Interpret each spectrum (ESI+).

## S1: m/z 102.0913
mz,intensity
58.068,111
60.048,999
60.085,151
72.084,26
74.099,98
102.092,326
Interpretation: Tentative composition C5H12NO+. It comes off at 373 s.

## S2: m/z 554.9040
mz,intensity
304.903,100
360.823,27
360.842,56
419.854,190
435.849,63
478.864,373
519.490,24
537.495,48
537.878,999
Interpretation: Reads as inorganic or metal-containing ion. It comes off at 350 s.

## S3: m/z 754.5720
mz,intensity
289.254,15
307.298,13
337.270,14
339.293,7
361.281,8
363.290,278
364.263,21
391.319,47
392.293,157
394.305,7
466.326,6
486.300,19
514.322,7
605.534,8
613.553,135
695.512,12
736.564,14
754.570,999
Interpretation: Tentatively the lipid PE O-38:4 (C43H80NO7P, [M+H]+). It comes off at 450 s.
Assigned peaks: 754.570 precursor | 736.564 C43H79NO6P+ (loss of H2O) | 613.553 C41H73O3+ | 486.300 C25H45NO6P+ | 392.293 C20H43NO4P+ | 391.319 C25H43O3+ | 363.290 C23H39O3+ | 289.254 C20H33O+

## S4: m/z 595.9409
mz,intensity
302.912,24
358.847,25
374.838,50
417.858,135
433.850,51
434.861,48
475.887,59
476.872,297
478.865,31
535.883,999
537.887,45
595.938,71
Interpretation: Reads as inorganic or metal-containing ion. It comes off at 348 s.

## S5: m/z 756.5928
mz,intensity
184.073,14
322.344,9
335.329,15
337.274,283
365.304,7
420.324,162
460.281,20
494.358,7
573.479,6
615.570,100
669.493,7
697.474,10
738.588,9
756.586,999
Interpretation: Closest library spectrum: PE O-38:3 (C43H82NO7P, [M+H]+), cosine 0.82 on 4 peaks; too weak to name it. No formula scored well. It comes off at 478 s.

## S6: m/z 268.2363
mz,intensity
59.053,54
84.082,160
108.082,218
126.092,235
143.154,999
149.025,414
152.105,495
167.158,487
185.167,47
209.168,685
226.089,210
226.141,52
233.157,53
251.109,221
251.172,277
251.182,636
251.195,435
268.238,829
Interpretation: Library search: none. No formula scored well. Fragments with one fitting formula: 143.154 C8H19N2+. It comes off at 355 s.

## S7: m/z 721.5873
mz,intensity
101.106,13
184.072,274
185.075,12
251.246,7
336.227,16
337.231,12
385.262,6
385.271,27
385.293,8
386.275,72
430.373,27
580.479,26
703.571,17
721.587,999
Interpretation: Tentatively the lipid PC O-31:1 (C39H78NO7P, [M+NH4]+). It comes off at 356 s.
Assigned peaks: 721.587 precursor | 184.072 C9H12O4+•

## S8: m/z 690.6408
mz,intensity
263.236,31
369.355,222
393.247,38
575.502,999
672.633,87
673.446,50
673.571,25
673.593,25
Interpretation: Tentative composition C44H84NO4+. It comes off at 523 s.
Candidates for C44H83NO4 [M+H]+, with the chance of each: CCCCCCCCC=CCCCCCCCCC(CCCCCCCCC=CCCCCCCCC(=O)OC)OC(=O)CCCN(C)C: 0.16 | not listed: 0.84
Assigned peaks: 672.633 C44H82NO3+ (loss of H2O) | 575.502 C37H67O4+

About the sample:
Organism: Homo sapiens
Sample metadata: clinical group: Sudden Infant Death Syndrome; material: postmortem serum; method: positive mode
Data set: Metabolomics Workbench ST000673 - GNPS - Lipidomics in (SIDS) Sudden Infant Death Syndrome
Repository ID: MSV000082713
